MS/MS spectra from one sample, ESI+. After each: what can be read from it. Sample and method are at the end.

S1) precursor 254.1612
95.060=45 C5H7N2+
97.074=41
98.060=540 C5H8NO+
99.066=70
111.074=54
122.097=172 C8H12N+
125.071=599 C6H9N2O+
149.112=42
150.089=45
154.073=133 C5H8N5O+
166.134=62 C9H16N3+ (C2H4N2O2 lost)
167.119=585 C9H15N2O+ (C2H5N3O lost)
168.123=70
194.128=83 C10H16N3O+ (CH4N2O lost)
195.113=999 C10H15N2O2+ (CH5N3 lost)
196.118=121
[M+H]+ of C11H19N5O2; a weak lead is Verpacamide A, NC(N)=NCCCC1NC(=O)C2CCCN2C1=O or something close to it. Likely class: Carboxylic acids and derivatives. It comes off at 0.4 min.
Chance of each structure for C11H19N5O2 [M+H]+: Verpacamide A, NC(N)=NCCCC1NC(=O)C2CCCN2C1=O 67% | not listed 33%

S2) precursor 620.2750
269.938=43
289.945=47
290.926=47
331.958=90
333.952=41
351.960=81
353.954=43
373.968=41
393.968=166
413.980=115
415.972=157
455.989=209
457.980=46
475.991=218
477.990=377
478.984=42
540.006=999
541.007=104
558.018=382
Ion formula probably C25H42N5O13+. This scan alone may not settle the call. Much of the strong signal is not assigned to this ion. It comes off at 0.8 min.

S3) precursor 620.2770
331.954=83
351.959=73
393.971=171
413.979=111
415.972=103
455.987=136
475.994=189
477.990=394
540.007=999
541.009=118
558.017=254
Ion formula probably C25H42N5O13+. This scan alone may not settle the call. Much of the strong signal is not assigned to this ion. It comes off at 0.8 min.

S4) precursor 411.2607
116.071=417 C5H10NO2+
117.069=42 C9H9+
129.101=49 C6H13N2O+
164.043=56
171.150=101 C9H19N2O+
213.125=999
214.128=162
226.126=40
262.088=44
[M+H]+ of C20H34N4O5; probably CC(C)C(N)C(=O)NC(C(=O)N1CCCC1C(=O)N1CCCC1C(=O)O)C(C)C or a near isomer. Likely class: Polypeptides. It comes off at 2.1 min.
Chance of each structure for C20H34N4O5 [M+H]+: CC(C)C(N)C(=O)NC(C(=O)N1CCCC1C(=O)N1CCCC1C(=O)O)C(C)C 77% | not listed 23%

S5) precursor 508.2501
87.095=50
110.071=999 C5H8N3+
111.077=72
115.088=50 C5H11N2O+
128.055=50
135.083=41
156.075=62
166.065=53 C12H8N+
167.116=49
178.018=45
207.160=45
209.109=71 C14H13N2+
213.124=50 C10H17N2O3+
215.140=53 C10H19N2O3+
227.054=40
227.112=224
228.122=50
230.090=43
231.112=43 C13H15N2O2+
245.083=59
250.152=45
261.124=41 C14H17N2O3+
277.194=41
391.206=144
401.177=43
419.210=67
465.202=43
508.253=159 C22H34N7O7+ (precursor)
Ion C22H34N7O7+, likely [M+H]+ of C22H33N7O7; structure open. It comes off at 2.3 min.
Chance of each structure for C22H33N7O7 [M+H]+: CCC(C)C(NC(=O)CNC(=O)C1CCC(=O)N1)C(=O)NC(Cc1cnc[nH]1)C(=O)NC(C)C(=O)O (in silico) 21% | not listed 79%

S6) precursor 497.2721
84.081=73 C5H10N+
116.028=60
127.088=399 C6H11N2O+
129.104=60
133.062=80 C4H9N2O3+
147.074=95
155.080=496 C7H11N2O2+
156.083=83
158.117=106 C8H16NO2+
159.122=58
167.078=75
180.068=59
197.132=59 C15H17+
197.169=53
212.102=56 C9H14N3O3+
213.095=68
214.119=59 C9H16N3O3+
225.083=54 C5H13N4O6+
230.114=999 C9H16N3O4+
235.117=64
241.083=68
252.130=62 C7H18N5O5+
253.137=65 C9H21N2O6+
280.066=85 C10H10N5O5+
338.159=56 C17H24NO6+
386.149=67
[M+H]+ of C22H36N6O7; a weak lead is CCC(C)C(NC(=O)C1CCCN1C(=O)CN)C(=O)N1CCCC1C(=O)NC(CC(N)=O)C(=O)O or something close to it. Likely class: Polypeptides. This scan alone may not settle the call. It comes off at 2.3 min.
Chance of each structure for C22H36N6O7 [M+H]+: CCC(C)C(NC(=O)C1CCCN1C(=O)CN)C(=O)N1CCCC1C(=O)NC(CC(N)=O)C(=O)O 30% | CC(C)CC(NC(=O)C1CCCN1C(=O)CN)C(=O)N1CCCC1C(=O)NC(CC(N)=O)C(=O)O (in silico) 9% | not listed 61%

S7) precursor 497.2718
115.092=63
127.086=456 C6H11N2O+
133.059=166
155.081=539 C7H11N2O2+
167.085=40 C13H11+
183.146=54
197.123=44 C5H17N4O4+
213.087=317
230.114=999 C9H16N3O4+
231.117=125
232.118=50
250.160=53 C18H20N+
251.156=44 C17H19N2+
252.094=44 C6H14N5O6+
[M+H]+ of C22H36N6O7; a weak lead is CCC(C)C(NC(=O)C1CCCN1C(=O)CN)C(=O)N1CCCC1C(=O)NC(CC(N)=O)C(=O)O or something close to it. Likely class: Polypeptides. It comes off at 2.4 min.
Chance of each structure for C22H36N6O7 [M+H]+: CCC(C)C(NC(=O)C1CCCN1C(=O)CN)C(=O)N1CCCC1C(=O)NC(CC(N)=O)C(=O)O 30% | CC(C)CC(NC(=O)C1CCCN1C(=O)CN)C(=O)N1CCCC1C(=O)NC(CC(N)=O)C(=O)O (in silico) 10% | not listed 60%

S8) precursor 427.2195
84.045=47 C4H6NO+
104.051=44
107.046=47 C2H7N2O3+
140.072=97 C7H10NO2+
143.035=40
147.072=125
149.080=44 C6H13O4+
151.088=47 C8H11N2O+
169.131=136
171.075=43 C7H11N2O3+
182.099=54
183.107=77 C4H15N4O4+
183.148=90 C10H19N2O+
185.099=70
188.103=56 C7H14N3O3+
197.128=167 C10H17N2O2+
199.179=49 C11H23N2O+
203.102=119 C8H15N2O4+
213.080=42
215.140=999 C10H19N2O3+
216.140=130 C14H18NO+
217.119=129 C9H17N2O4+
227.102=111 C10H15N2O4+
244.126=445 C10H18N3O4+
244.167=41
245.127=90
301.176=46 C14H25N2O5+
310.210=50 C16H28N3O3+
329.174=43
330.207=42
365.176=43
381.206=59
387.682=43
397.165=47
Ion formula probably C19H31N4O7+. This scan alone may not settle the call. It comes off at 2.4 min.

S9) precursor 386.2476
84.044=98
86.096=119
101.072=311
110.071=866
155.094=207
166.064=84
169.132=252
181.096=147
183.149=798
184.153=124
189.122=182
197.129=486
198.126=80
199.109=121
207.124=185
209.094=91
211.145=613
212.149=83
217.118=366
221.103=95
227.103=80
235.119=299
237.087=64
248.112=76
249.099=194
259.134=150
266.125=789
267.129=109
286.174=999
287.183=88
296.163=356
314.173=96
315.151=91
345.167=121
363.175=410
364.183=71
By mass alone: 101.072 C4H9N2O+, 86.096 C5H12N+. No formula scored well. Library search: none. It comes off at 2.4 min.

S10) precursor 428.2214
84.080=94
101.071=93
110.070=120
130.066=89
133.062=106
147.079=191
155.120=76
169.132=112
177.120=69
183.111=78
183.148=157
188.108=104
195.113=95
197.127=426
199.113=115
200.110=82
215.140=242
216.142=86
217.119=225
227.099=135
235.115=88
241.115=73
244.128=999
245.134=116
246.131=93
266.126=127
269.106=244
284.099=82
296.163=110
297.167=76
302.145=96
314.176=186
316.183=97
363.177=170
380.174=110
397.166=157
By mass alone: 101.071 C4H9N2O+, 84.080 C5H10N+. Tentative formulas, best first: C20H34N3O5S+ (100% of fragment height). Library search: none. It comes off at 2.5 min.

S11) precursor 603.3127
130.052=46
136.076=51 C8H10NO+
147.077=99 C5H11N2O3+
169.135=112 C9H17N2O+
185.092=50 C8H13N2O3+
197.130=145
203.104=169
217.081=57
227.067=46
231.100=96
233.127=88 C13H17N2O2+
243.137=52
244.129=999 C10H18N3O4+
245.079=118
245.131=58
407.185=102
603.312=98 C29H43N6O8+ (precursor)
[M+H]+ of C29H42N6O8; probably CC(C)C(N)C(=O)N1CCCC1C(=O)NC(Cc1ccc(O)cc1)C(=O)N1CCCC1C(=O)NC(CCC(N)=O)C(=O)O or a near isomer. It comes off at 2.5 min.
Chance of each structure for C29H42N6O8 [M+H]+: CC(C)C(N)C(=O)N1CCCC1C(=O)NC(Cc1ccc(O)cc1)C(=O)N1CCCC1C(=O)NC(CCC(N)=O)C(=O)O 73% | not listed 27%

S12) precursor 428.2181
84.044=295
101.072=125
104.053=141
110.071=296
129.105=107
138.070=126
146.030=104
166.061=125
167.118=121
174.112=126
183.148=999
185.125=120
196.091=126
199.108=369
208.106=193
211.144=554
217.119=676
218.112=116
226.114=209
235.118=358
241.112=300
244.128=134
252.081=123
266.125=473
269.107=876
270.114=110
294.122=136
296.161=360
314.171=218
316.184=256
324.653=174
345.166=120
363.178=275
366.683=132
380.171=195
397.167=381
By mass alone: 101.072 C4H9N2O+. Tentative formulas, best first: C23H30N3O5+ (89% of fragment height). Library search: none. It comes off at 2.6 min.

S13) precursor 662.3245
140.074=47
147.078=72 C5H11N2O3+
148.060=58
148.080=59
167.087=48
171.079=44
173.050=55
201.125=49
203.103=87
217.111=178
227.101=44
229.151=90
235.096=54
237.099=65
244.128=999
245.066=44
245.126=115
249.101=193
272.162=47
277.158=62 C20H21O+
306.119=461
307.118=82
314.168=71
315.132=72
320.088=45
332.149=82
350.132=81
363.169=62
391.216=193
392.206=71
419.202=105
420.204=70
447.154=115
463.216=62
489.146=48 C19H21N8O8+
645.285=49
Ion C29H44N9O9+, likely [M+H]+ of C29H43N9O9; structure open. This scan alone may not settle the call. It comes off at 2.6 min.
Chance of each structure for C29H43N9O9 [M+H]+: CC(C)CC(NC(=O)CNC(=O)C(Cc1cnc[nH]1)NC(=O)C1CCC(=O)N1)C(=O)N1CCCC1C(=O)NC(CCC(N)=O)C(=O)O (in silico) 11% | CCC(C)C(NC(=O)CNC(=O)C(Cc1cnc[nH]1)NC(=O)C1CCC(=O)N1)C(=O)N1CCCC1C(=O)NC(CCC(N)=O)C(=O)O (in silico) 8% | not listed 81%

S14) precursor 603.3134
136.076=127 C8H10NO+
147.076=160 C5H11N2O3+
169.134=132 C9H17N2O+
197.130=231 C10H17N2O2+
227.103=68
233.129=71 C13H17N2O2+
244.129=999 C10H18N3O4+
245.133=126
261.123=44 C14H17N2O3+
407.196=55
603.313=78 C29H43N6O8+ (precursor)
[M+H]+ of C29H42N6O8; probably CC(C)C(N)C(=O)N1CCCC1C(=O)NC(Cc1ccc(O)cc1)C(=O)N1CCCC1C(=O)NC(CCC(N)=O)C(=O)O or a near isomer. It comes off at 2.6 min.
Chance of each structure for C29H42N6O8 [M+H]+: CC(C)C(N)C(=O)N1CCCC1C(=O)NC(Cc1ccc(O)cc1)C(=O)N1CCCC1C(=O)NC(CCC(N)=O)C(=O)O 77% | not listed 23%

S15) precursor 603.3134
136.075=67 C8H10NO+
147.076=147 C5H11N2O3+
169.132=61 C9H17N2O+
197.129=206 C10H17N2O2+
227.103=50
233.130=60
244.130=999 C10H18N3O4+
245.132=120
261.123=44 C14H17N2O3+
407.191=60
603.312=93 C29H43N6O8+ (precursor)
[M+H]+ of C29H42N6O8; probably CC(C)C(N)C(=O)N1CCCC1C(=O)NC(Cc1ccc(O)cc1)C(=O)N1CCCC1C(=O)NC(CCC(N)=O)C(=O)O or a near isomer. Likely class: Polypeptides. It comes off at 2.6 min.
Chance of each structure for C29H42N6O8 [M+H]+: CC(C)C(N)C(=O)N1CCCC1C(=O)NC(Cc1ccc(O)cc1)C(=O)N1CCCC1C(=O)NC(CCC(N)=O)C(=O)O 77% | not listed 23%

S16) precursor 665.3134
116.073=85
136.078=419
159.076=178 C6H11N2O3+
175.089=129
187.071=92
201.127=69 C14H17O+
203.103=999
204.103=70 C12H14NO2+
229.117=217
233.129=64 C13H17N2O2+
238.124=64 C16H16NO+
244.078=66
244.129=231 C10H18N3O4+
245.079=81
245.132=78
248.092=66
254.151=66
273.169=96
300.157=176
301.163=85
306.117=202
314.167=94
332.151=117
347.161=134
350.131=181
351.142=76
366.164=170
367.164=65
391.213=105
417.208=70
419.204=81
420.205=74
435.223=426
463.223=194
464.217=69
665.311=290 C30H45N6O11+ (precursor)
Ion C30H45N6O11+, likely [M+H]+ of C30H44N6O11; structure open. Likely class: Polypeptides. It comes off at 2.6 min.

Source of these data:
Mass spectrometer: maXis
Treatment: Leucochoic acid
Setting: bioreactor
Time: 1 h
Dataset: Bile Acid Bioreactor Samples
Tags: Bile Acids
